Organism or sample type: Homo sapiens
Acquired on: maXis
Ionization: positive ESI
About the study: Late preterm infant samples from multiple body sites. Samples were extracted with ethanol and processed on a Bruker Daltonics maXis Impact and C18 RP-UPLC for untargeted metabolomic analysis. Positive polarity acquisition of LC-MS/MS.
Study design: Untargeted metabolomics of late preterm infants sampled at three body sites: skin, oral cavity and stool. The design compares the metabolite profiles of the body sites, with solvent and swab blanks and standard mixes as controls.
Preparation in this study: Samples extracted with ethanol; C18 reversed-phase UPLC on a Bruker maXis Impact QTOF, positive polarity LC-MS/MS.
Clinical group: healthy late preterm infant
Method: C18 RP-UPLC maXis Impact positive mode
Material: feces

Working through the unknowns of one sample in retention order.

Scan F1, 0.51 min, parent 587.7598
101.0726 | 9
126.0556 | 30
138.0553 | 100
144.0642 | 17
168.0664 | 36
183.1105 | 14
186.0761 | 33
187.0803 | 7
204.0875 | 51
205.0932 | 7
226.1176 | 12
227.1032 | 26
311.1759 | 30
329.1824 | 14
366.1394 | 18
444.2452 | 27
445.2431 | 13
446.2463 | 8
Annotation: By mass alone: 168.0664 C8H10NO3+, 138.0553 C7H8NO2+, 126.0556 C6H8NO2+.

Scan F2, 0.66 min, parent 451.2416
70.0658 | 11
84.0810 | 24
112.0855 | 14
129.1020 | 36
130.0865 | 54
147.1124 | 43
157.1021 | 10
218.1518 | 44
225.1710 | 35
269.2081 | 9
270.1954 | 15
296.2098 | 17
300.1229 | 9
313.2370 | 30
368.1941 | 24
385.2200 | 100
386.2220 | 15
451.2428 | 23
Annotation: Best ion formula, uncertain: C18H35N4O9+. Likely class: Carboxylic acids and derivatives. Estimated probability 0.70.
Chance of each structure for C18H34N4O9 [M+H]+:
  O=C(O)CN1CCN(CC(=O)O)CCN(C(CO)C(O)CO)CCN(CC(=O)O)CC1: 47%
  none of these: 53%
Peaks:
  451.2428 C18H35N4O9+ precursor
  385.2200 C15H33N2O9+
  296.2098 C16H28N2O3+•
  270.1954 C17H24N3+
  225.1710 C11H21N4O+
  157.1021 C12H13+
  147.1124 C6H15N2O2+
  130.0865 C6H12NO2+
  129.1020 C6H13N2O+
  84.0810 C5H10N+
  70.0658 C4H8N+

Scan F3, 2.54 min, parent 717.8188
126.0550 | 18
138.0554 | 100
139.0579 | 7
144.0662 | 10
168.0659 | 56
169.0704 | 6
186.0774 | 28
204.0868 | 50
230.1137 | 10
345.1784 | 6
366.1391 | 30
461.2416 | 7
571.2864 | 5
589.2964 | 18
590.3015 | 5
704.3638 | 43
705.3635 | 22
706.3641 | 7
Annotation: By mass alone: 144.0662 C6H10NO3+, 138.0554 C7H8NO2+.
